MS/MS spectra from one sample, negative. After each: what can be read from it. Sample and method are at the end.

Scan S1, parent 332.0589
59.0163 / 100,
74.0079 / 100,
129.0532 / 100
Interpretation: Ion formula C11H15ClN5O3S-; adduct and structure open. This ion alone may not settle the call. Retention time: 89 s.

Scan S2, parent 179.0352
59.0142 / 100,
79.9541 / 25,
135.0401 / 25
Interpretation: Likely formula C9H8O4 ([M-H]-, ion C9H7O4-). Retention time: 107 s.
Chance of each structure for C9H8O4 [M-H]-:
- 3-hydroxy-3-(2-hydroxyphenyl)prop-2-enoic acid, O=C(O)C=C(O)c1ccccc1O (24%)
- 2-(6-oxo-4,5-dihydrocyclopenta[b]furan-4-yl)acetic acid, O=C(O)CC1CC(=O)c2occc21 (7%)
- 2-(4-oxo-5,6-dihydrocyclopenta[b]furan-6-yl)acetic acid, O=C(O)CC1CC(=O)c2ccoc21 (6%)
- not listed (63%)

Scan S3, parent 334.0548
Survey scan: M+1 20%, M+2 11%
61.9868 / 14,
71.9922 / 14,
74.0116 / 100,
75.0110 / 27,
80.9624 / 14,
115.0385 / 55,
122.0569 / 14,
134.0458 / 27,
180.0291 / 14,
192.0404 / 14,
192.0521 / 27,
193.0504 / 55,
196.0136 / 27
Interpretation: Formula: undetermined. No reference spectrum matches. Retention time: 94 s.

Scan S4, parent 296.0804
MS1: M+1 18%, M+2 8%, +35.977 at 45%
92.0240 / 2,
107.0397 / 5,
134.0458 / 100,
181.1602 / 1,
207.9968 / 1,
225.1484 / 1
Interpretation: Tentatively 5'-methylthioadenosine, CSCC1OC(n2cnc3c(N)ncnc32)C(O)C1O (C11H15N5O3S, [M-H]-). Retention time: 98 s.
Chance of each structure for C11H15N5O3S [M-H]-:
- 5'-methylthioadenosine, CSCC1OC(n2cnc3c(N)ncnc32)C(O)C1O (52%)
- not listed (48%)

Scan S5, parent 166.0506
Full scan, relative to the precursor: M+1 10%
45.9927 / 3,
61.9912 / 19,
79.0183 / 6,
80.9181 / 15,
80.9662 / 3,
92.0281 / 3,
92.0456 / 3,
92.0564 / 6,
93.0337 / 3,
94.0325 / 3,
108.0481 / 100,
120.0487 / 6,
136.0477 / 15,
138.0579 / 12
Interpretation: Ion formula C8H8NO3-; adduct and structure open. A better scan would help confirm this. Much of the strong signal is not assigned to this ion. Retention time: 86 s.

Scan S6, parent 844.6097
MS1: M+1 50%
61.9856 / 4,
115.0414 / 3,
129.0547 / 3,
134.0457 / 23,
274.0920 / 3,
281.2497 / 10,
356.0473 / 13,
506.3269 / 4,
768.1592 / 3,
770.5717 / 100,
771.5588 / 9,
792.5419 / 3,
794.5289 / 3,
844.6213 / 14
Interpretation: Likely formula C44H84NO8P ([M+CH3COO]-, ion C46H87NO10P-). Class: Glycerophospholipids. Retention time: 90 s.

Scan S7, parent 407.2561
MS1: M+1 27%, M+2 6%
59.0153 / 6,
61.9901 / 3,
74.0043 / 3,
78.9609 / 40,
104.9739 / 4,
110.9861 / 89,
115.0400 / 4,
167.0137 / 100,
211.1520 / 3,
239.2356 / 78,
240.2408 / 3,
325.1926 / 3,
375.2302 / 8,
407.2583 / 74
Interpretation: Ion formula C20H40O6P-; adduct and structure open. Retention time: 101 s.

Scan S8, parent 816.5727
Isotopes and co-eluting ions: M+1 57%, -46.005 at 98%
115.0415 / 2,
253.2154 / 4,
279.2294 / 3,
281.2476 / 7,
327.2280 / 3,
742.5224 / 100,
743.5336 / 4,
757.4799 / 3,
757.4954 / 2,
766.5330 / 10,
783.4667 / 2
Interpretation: Ion formula C44H83NO10P-; adduct and structure open. A better scan would help confirm this. Retention time: 107 s.

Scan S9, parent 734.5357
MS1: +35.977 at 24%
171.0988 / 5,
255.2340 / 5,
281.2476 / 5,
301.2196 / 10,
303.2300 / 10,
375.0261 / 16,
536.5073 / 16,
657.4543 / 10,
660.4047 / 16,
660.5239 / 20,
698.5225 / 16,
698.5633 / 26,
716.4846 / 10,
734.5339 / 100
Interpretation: Neutral losses: HCl to 698.5633. Tentative composition C40H77ClNO8-. This ion alone may not settle the call. Retention time: 86 s.

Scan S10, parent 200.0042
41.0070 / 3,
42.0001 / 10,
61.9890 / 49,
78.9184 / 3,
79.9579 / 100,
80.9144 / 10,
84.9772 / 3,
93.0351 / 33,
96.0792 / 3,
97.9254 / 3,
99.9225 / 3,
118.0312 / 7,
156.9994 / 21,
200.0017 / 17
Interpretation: Neutral losses: HNCO to 156.9994. Tentative composition C7H6NO4S-. Retention time: 73 s.

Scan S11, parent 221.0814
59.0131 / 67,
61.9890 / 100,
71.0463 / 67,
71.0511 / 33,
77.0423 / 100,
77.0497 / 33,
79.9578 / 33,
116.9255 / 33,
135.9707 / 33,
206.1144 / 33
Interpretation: Tentative composition C12H13O4-. Much of the strong signal is not assigned to this ion. The spectrum may be mixed. Retention time: 86 s.

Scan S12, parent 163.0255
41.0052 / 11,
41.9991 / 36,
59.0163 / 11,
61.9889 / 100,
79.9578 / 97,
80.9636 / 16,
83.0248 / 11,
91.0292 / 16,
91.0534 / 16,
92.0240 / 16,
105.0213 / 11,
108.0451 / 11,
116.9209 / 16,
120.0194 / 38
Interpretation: Neutral losses: HNCO to 120.0194. Fragments with one fitting formula: 83.0248 C3H3N2O-. Formula: undetermined. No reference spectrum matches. Retention time: 92 s.

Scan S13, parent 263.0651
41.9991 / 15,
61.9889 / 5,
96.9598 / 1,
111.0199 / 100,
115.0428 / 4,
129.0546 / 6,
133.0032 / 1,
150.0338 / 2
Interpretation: Tentative formulas, best first: C12H11N2O5-, score 0.23; C10H10F3N2O3-, score 0.18. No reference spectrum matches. Retention time: 80 s.

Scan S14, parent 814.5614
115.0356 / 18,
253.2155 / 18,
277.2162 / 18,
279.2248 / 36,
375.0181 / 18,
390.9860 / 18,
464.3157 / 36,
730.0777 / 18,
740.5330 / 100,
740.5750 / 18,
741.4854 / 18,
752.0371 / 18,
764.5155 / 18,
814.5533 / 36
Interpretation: Ion formula C44H81NO10P-; adduct and structure open. Retention time: 98 s.

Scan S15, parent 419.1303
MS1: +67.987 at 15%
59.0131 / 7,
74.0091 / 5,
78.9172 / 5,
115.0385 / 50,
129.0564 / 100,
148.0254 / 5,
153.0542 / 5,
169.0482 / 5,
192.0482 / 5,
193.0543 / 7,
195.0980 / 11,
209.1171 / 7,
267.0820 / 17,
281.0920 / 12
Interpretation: Fragments with one fitting formula: 59.0131 C2H3O2-. Tentative formulas, best first: C16H23N2O11-, score 0.17. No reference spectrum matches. Retention time: 73 s.

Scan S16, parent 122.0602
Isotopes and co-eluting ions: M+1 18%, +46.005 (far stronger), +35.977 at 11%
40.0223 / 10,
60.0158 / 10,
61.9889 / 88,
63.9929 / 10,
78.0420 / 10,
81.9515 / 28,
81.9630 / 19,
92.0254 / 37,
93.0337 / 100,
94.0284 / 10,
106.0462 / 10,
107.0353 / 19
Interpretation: Tentative composition C7H8NO-. Retention time: 100 s.

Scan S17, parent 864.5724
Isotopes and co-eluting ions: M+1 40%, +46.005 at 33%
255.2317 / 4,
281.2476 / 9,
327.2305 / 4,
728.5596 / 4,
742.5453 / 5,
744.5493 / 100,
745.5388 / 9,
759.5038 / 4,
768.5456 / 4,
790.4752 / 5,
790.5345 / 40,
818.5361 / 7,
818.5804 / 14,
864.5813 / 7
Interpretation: Tentatively the lipid PE 42:6 (C47H82NO8P, [M+HCOO]-). Retention time: 107 s.

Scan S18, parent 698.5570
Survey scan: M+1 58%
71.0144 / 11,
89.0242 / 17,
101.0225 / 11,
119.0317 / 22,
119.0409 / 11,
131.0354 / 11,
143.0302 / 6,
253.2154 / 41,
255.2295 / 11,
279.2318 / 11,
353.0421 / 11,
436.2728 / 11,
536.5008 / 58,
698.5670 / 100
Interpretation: Neutral losses: C6H10O5 to 536.5008. Tentatively the lipid HexCer 34:1;O2 (C40H77NO8, [M-H]-). A better scan would help confirm this. Retention time: 86 s.

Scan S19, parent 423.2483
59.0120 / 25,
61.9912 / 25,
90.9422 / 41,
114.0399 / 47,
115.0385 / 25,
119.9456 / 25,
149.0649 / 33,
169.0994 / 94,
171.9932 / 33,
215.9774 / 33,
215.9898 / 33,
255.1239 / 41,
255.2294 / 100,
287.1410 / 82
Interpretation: Ion formula C20H40O7P-; adduct and structure open. A better scan would help confirm this. Much of the strong signal is not assigned to this ion. The spectrum may be mixed. Retention time: 102 s.

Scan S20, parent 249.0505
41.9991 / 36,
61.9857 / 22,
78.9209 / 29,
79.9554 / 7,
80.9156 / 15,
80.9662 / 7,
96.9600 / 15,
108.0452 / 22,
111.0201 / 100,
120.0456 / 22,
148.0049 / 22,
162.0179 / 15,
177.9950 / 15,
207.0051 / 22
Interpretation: Neutral losses: C3H6 to 207.0051. Tentative formulas, best first: C11H9N2O5-, score 0.30. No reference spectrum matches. Retention time: 84 s.

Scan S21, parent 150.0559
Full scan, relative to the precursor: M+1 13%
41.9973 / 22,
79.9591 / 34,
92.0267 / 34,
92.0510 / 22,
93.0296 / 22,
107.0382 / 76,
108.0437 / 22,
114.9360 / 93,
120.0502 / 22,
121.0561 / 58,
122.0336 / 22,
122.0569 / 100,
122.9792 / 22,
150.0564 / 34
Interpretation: Tentative composition C8H8NO2-. A better scan would help confirm this. Much of the strong signal is not assigned to this ion. Retention time: 100 s.

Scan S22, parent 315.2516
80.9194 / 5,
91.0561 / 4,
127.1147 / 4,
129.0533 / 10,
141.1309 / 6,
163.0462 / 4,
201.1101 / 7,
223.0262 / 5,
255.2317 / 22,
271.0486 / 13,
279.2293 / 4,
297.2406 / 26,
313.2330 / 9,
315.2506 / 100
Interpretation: Neutral losses: H2O to 297.2406, 2 H2O to 279.2293, C2H4O2 to 255.2317. Tentative composition C18H35O4-. Retention time: 74 s.

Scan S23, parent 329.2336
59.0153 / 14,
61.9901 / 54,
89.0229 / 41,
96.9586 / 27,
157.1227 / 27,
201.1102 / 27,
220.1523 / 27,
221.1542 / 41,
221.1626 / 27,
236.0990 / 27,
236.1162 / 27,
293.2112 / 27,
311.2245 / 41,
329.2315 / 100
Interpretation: Neutral losses: H2O to 311.2245, 2 H2O to 293.2112. Tentative composition C18H33O5-. Much of the strong signal is not assigned to this ion. The spectrum may be mixed. Retention time: 82 s.

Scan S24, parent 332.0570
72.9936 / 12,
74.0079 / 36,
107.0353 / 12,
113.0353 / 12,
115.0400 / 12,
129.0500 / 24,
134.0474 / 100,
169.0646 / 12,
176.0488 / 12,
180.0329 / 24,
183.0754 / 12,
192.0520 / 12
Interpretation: [M+Cl]- of C11H15N5O3S; a weak lead is 5'-methylthioadenosine, CSCC1OC(n2cnc3c(N)ncnc32)C(O)C1O or something close to it. This ion alone may not settle the call. Retention time: 98 s.

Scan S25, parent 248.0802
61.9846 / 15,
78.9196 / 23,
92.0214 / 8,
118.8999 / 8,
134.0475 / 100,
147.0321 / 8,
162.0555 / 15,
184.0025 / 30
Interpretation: Likely formula C10H11N5O3 ([M-H]-, ion C10H10N5O3-). A better scan would help confirm this. Retention time: 94 s.
Chance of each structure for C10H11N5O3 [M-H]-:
- Nc1ncnc2c1ncn2C1OC(CO)C2OC21 (9%)
- 5-(6-aminopurin-9-yl)-3-hydroxyoxolane-2-carbaldehyde, Nc1ncnc2c1ncn2C1CC(O)C(C=O)O1 (6%)
- Nc1ncnc2c3n(nc12)CC1OC3C(O)C1O (6%)
- 8,5'-Cyclo-2'-deoxyadenosine, Nc1ncnc2c1nc1n2C2CC(O)C(O2)C1O (5%)
- 5-(6-aminopurin-9-yl)-4-hydroxyoxolane-2-carbaldehyde, Nc1ncnc2c1ncn2C1OC(C=O)CC1O (3%)
- not listed (71%)

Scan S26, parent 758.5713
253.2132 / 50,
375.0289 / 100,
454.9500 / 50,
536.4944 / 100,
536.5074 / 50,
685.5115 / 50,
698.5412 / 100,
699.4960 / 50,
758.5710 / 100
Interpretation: Neutral losses: C3H9N to 699.4960. Tentative composition C42H81NO8P-. The spectrum may be mixed. Retention time: 83 s.

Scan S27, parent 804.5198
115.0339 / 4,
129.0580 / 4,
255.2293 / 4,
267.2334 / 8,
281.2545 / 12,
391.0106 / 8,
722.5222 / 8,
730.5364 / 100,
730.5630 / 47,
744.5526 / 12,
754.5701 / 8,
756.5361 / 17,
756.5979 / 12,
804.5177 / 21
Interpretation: Tentative composition C45H75NO9P-. The spectrum may be mixed. Retention time: 99 s.

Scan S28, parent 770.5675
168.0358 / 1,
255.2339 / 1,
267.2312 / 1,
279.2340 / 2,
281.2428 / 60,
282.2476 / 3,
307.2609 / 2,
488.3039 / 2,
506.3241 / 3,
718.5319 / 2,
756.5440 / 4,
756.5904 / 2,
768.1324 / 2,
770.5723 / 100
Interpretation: Tentative composition C43H81NO8P-. A better scan would help confirm this. Retention time: 96 s.
Chance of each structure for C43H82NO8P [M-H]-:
- CCCCCCCCC=CCCCCCCCC(=O)OCC(COP(=O)(O)OCCNCC)OC(=O)CCCCCCCC=CCCCCCCCC (9%)
- CCCCCCCCC=CCCCCCCCC(=O)OC(COC=CCCCCCCCCCCCC)COP(=O)(O)OCCNC(=O)CCCCC (4%)
- CCCCCCC=CCCCCCCCCCC(=O)OC(COC=CCCCCCCCCCCCC)COP(=O)(O)OCCNC(=O)CCCCC (3%)
- not listed (84%)

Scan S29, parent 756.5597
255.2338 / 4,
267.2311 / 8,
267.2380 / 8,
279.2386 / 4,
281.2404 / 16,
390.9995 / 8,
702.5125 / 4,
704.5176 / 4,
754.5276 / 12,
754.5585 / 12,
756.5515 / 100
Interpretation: Tentative composition C42H79NO8P-. A better scan would help confirm this. Retention time: 99 s.

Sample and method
Sample origin: Homo sapiens
MS platform: ABI Sciex 6600 TripleTOF
Preparation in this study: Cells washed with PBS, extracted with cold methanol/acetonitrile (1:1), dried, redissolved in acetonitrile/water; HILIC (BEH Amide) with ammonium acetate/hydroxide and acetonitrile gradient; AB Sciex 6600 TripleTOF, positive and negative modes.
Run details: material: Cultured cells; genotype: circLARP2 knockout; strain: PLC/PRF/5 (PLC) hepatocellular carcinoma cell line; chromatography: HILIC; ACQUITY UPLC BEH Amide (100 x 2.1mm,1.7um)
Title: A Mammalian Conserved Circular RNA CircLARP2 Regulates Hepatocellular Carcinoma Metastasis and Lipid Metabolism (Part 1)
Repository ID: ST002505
